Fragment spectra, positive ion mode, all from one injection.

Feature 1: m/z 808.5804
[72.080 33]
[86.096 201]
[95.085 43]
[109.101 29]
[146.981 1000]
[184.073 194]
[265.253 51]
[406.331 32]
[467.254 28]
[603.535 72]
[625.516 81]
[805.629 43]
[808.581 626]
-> Likely formula C44H84NO8P ([M+Na]+, ion C44H84NNaO8P+). Class: Glycerophospholipids. A better scan would help confirm this. Retention 17.3 min.
Assigned peaks: m/z 808.581 C44H84NNaO8P+ (precursor); m/z 603.535 C39H71O4+; m/z 265.253 C18H33O+; m/z 146.981 C2H5NaO4P+; m/z 95.085 C7H11+; m/z 86.096 C5H12N+

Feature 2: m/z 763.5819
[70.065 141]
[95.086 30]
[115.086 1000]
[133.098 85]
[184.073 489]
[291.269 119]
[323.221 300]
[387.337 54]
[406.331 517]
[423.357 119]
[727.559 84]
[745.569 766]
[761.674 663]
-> Small ions: 133.098 C5H13N2O2+, 115.086 C5H11N2O+, 70.065 C4H8N+. No confident formula. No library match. Retention 17.4 min.

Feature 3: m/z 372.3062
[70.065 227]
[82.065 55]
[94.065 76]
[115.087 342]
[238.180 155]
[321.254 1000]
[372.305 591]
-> Small ions: 115.087 C5H11N2O+, 94.065 C6H8N+, 82.065 C5H8N+, 70.065 C4H8N+. Commonly read as 70.065 (proline immonium), though other structures fit. No confident formula. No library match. Retention 17.4 min.

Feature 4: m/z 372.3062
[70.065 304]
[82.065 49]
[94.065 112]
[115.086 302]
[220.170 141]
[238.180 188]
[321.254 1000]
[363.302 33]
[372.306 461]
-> Small ions: 115.086 C5H11N2O+, 94.065 C6H8N+, 70.065 C4H8N+. Commonly read as 70.065 (proline immonium), though other structures fit. No confident formula. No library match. Retention 17.4 min.

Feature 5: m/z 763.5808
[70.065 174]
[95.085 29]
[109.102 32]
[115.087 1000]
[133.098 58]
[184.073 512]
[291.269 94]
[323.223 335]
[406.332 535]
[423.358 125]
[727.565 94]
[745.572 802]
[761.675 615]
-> Neutral losses: H2O to 745.572. Small ions: 115.087 C5H11N2O+, 70.065 C4H8N+. Commonly read as 70.065 (proline immonium), though other structures fit. No confident formula. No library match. Retention 17.4 min.

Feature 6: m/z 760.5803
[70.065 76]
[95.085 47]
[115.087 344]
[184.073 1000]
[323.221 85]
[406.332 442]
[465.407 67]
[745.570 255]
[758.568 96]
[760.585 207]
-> Small ions: 115.087 C5H11N2O+, 70.065 C4H8N+. No confident formula. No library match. Retention 17.4 min.

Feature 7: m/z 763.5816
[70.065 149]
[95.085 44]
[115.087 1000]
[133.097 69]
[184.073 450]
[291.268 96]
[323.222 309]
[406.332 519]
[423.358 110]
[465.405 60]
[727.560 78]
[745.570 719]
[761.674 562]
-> Small ions: 133.097 C5H13N2O2+, 115.087 C5H11N2O+, 70.065 C4H8N+. No confident formula. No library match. Retention 17.5 min.

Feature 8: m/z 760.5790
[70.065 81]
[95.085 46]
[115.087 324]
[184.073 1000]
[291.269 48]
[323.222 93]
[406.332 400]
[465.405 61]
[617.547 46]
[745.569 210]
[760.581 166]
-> Small ions: 115.087 C5H11N2O+, 70.065 C4H8N+. No confident formula. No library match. Retention 17.5 min.

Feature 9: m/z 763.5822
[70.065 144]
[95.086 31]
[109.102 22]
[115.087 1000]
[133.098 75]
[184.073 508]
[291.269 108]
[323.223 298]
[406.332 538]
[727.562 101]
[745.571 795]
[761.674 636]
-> Neutral losses: H2O to 745.571, 2 H2O to 727.562. Small ions: 133.098 C5H13N2O2+, 115.087 C5H11N2O+, 70.065 C4H8N+. No confident formula. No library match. Retention 17.5 min.

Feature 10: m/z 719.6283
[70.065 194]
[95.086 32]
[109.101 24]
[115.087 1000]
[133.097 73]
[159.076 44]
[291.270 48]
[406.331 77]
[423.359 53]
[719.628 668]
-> Likely formula C44H82N2O5 ([M+H]+, ion C44H83N2O5+). Class: Carboxylic acids and derivatives. Retention 17.5 min.
Assigned peaks: m/z 719.628 C44H83N2O5+ (precursor); m/z 423.359 C25H47N2O3+; m/z 406.331 C25H44NO3+; m/z 159.076 C6H11N2O3+; m/z 133.097 C5H13N2O2+; m/z 115.087 C5H11N2O+; m/z 70.065 C4H8N+
Structure candidates for C44H82N2O5 [M+H]+, most likely first: CCCCCCCCC=CC(CCCCCCCCC(=O)NC(CCCN)C(=O)O)OC(=O)CCCCCCCC=CCCCCCCCCC 0.22; CCCCCCCCC=CCCCCCCCC(CC(=O)NC(CCCN)C(=O)O)OC(=O)CCCCCCCC=CCCCCCCCCC (in silico) 0.03; none of these 0.75

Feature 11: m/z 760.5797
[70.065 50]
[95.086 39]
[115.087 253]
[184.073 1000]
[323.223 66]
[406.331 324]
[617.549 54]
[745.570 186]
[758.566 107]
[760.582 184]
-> Small ions: 115.087 C5H11N2O+, 70.065 C4H8N+. No confident formula. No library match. Retention 17.5 min.

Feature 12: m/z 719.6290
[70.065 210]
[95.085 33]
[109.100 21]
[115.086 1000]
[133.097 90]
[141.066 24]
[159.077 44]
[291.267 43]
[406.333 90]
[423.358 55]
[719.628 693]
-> Likely formula C44H82N2O5 ([M+H]+, ion C44H83N2O5+). Retention 17.5 min.
Assigned peaks: m/z 719.628 C44H83N2O5+ (precursor); m/z 423.358 C25H47N2O3+; m/z 291.267 C20H35O+; m/z 159.077 C6H11N2O3+; m/z 133.097 C5H13N2O2+; m/z 115.086 C5H11N2O+; m/z 70.065 C4H8N+
Structure candidates for C44H82N2O5 [M+H]+, most likely first: CCCCCCCCC=CC(CCCCCCCCC(=O)NC(CCCN)C(=O)O)OC(=O)CCCCCCCC=CCCCCCCCCC 0.22; CCCCCCCCC=CCCCCCCCC(CC(=O)NC(CCCN)C(=O)O)OC(=O)CCCCCCCC=CCCCCCCCCC (in silico) 0.03; none of these 0.75

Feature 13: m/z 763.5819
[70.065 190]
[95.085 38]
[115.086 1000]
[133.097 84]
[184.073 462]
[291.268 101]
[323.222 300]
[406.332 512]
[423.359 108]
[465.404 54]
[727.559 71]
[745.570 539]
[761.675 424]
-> Neutral losses: H2O to 745.570. Small ions: 133.097 C5H13N2O2+, 115.086 C5H11N2O+, 70.065 C4H8N+. Commonly read as 70.065 (proline immonium), though other structures fit. No confident formula. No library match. Retention 17.6 min.

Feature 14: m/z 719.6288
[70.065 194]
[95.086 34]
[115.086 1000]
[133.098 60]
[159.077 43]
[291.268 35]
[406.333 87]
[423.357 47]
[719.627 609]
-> Likely formula C44H82N2O5 ([M+H]+, ion C44H83N2O5+). Class: Carboxylic acids and derivatives. Retention 17.6 min.
Assigned peaks: m/z 719.627 C44H83N2O5+ (precursor); m/z 423.357 C25H47N2O3+; m/z 406.333 C25H44NO3+; m/z 159.077 C6H11N2O3+; m/z 133.098 C5H13N2O2+; m/z 115.086 C5H11N2O+; m/z 70.065 C4H8N+
Structure candidates for C44H82N2O5 [M+H]+, most likely first: CCCCCCCCC=CC(CCCCCCCCC(=O)NC(CCCN)C(=O)O)OC(=O)CCCCCCCC=CCCCCCCCCC 0.22; CCCCCCCCC=CCCCCCCCC(CC(=O)NC(CCCN)C(=O)O)OC(=O)CCCCCCCC=CCCCCCCCCC (in silico) 0.03; none of these 0.75

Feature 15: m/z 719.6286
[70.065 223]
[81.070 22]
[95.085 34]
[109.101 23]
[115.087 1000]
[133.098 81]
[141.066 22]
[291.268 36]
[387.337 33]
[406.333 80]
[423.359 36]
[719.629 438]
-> Likely formula C44H82N2O5 ([M+H]+, ion C44H83N2O5+). Class: Carboxylic acids and derivatives. Retention 17.8 min.
Assigned peaks: m/z 719.629 C44H83N2O5+ (precursor); m/z 406.333 C25H44NO3+; m/z 133.098 C5H13N2O2+; m/z 115.087 C5H11N2O+; m/z 70.065 C4H8N+
Structure candidates for C44H82N2O5 [M+H]+, most likely first: CCCCCCCCC=CC(CCCCCCCCC(=O)NC(CCCN)C(=O)O)OC(=O)CCCCCCCC=CCCCCCCCCC 0.22; CCCCCCCCC=CCCCCCCCC(CC(=O)NC(CCCN)C(=O)O)OC(=O)CCCCCCCC=CCCCCCCCCC (in silico) 0.03; none of these 0.75

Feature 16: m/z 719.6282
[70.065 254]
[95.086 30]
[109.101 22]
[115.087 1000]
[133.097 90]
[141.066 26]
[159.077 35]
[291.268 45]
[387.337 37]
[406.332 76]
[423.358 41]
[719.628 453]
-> Likely formula C44H82N2O5 ([M+H]+, ion C44H83N2O5+). Class: Carboxylic acids and derivatives. Retention 17.8 min.
Assigned peaks: m/z 719.628 C44H83N2O5+ (precursor); m/z 423.358 C25H47N2O3+; m/z 406.332 C25H44NO3+; m/z 291.268 C20H35O+; m/z 133.097 C5H13N2O2+; m/z 115.087 C5H11N2O+; m/z 70.065 C4H8N+
Structure candidates for C44H82N2O5 [M+H]+, most likely first: CCCCCCCCC=CC(CCCCCCCCC(=O)NC(CCCN)C(=O)O)OC(=O)CCCCCCCC=CCCCCCCCCC 0.22; CCCCCCCCC=CCCCCCCCC(CC(=O)NC(CCCN)C(=O)O)OC(=O)CCCCCCCC=CCCCCCCCCC (in silico) 0.03; none of these 0.75

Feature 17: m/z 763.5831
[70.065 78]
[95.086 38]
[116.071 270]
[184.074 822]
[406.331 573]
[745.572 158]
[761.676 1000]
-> Neutral losses: H2O to 745.572. Small ions: 116.071 C5H10NO2+, 70.065 C4H8N+. No confident formula. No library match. Retention 17.8 min.

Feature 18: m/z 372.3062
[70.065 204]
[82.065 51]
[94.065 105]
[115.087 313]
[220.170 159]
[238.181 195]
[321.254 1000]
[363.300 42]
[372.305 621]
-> Small ions: 115.087 C5H11N2O+, 94.065 C6H8N+, 82.065 C5H8N+, 70.065 C4H8N+. Commonly read as 70.065 (proline immonium), though other structures fit. No confident formula. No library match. Retention 17.9 min.

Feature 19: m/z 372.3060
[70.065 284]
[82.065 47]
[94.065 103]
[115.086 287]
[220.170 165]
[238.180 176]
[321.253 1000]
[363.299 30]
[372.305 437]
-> Small ions: 115.086 C5H11N2O+, 94.065 C6H8N+, 70.065 C4H8N+. Commonly read as 70.065 (proline immonium), though other structures fit. No confident formula. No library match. Retention 17.9 min.

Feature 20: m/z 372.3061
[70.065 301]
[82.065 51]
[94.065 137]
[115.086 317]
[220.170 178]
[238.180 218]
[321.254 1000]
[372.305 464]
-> Small ions: 115.086 C5H11N2O+, 94.065 C6H8N+, 82.065 C5H8N+, 70.065 C4H8N+. Commonly read as 70.065 (proline immonium), though other structures fit. No confident formula. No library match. Retention 17.9 min.

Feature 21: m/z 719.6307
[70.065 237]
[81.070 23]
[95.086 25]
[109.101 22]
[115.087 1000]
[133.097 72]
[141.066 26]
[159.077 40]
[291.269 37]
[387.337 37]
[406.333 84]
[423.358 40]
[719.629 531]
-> Likely formula C44H82N2O5 ([M+H]+, ion C44H83N2O5+). Retention 18.0 min.
Assigned peaks: m/z 719.629 C44H83N2O5+ (precursor); m/z 423.358 C25H47N2O3+; m/z 406.333 C25H44NO3+; m/z 133.097 C5H13N2O2+; m/z 115.087 C5H11N2O+; m/z 70.065 C4H8N+
Structure candidates for C44H82N2O5 [M+H]+, most likely first: CCCCCCCCC=CC(CCCCCCCCC(=O)NC(CCCN)C(=O)O)OC(=O)CCCCCCCC=CCCCCCCCCC 0.22; CCCCCCCCC=CCCCCCCCC(CC(=O)NC(CCCN)C(=O)O)OC(=O)CCCCCCCC=CCCCCCCCCC (in silico) 0.03; none of these 0.75

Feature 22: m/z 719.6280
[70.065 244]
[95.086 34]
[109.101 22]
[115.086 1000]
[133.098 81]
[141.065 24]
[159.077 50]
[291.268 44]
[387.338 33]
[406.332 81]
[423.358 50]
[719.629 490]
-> Likely formula C44H82N2O5 ([M+H]+, ion C44H83N2O5+). Class: Carboxylic acids and derivatives. Retention 18.0 min.
Assigned peaks: m/z 719.629 C44H83N2O5+ (precursor); m/z 423.358 C25H47N2O3+; m/z 406.332 C25H44NO3+; m/z 291.268 C20H35O+; m/z 159.077 C6H11N2O3+; m/z 133.098 C5H13N2O2+; m/z 115.086 C5H11N2O+; m/z 70.065 C4H8N+
Structure candidates for C44H82N2O5 [M+H]+, most likely first: CCCCCCCCC=CC(CCCCCCCCC(=O)NC(CCCN)C(=O)O)OC(=O)CCCCCCCC=CCCCCCCCCC 0.22; CCCCCCCCC=CCCCCCCCC(CC(=O)NC(CCCN)C(=O)O)OC(=O)CCCCCCCC=CCCCCCCCCC (in silico) 0.03; none of these 0.75

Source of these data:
Species: Escherichia
Acquired on: impact II
Study design: Bacteria isolated from Scleractinia corals were cultured on agar or in broth and extracted, either wet or lyophilized. Extracts were tested for activity against pathogenic Vibrio, relevant to Stony Coral Tissue Loss Disease. Media, solvent and LC-MS blanks are included.
Extract: Wet
Medium: agar
Strain: Cnat-2-31
Dataset: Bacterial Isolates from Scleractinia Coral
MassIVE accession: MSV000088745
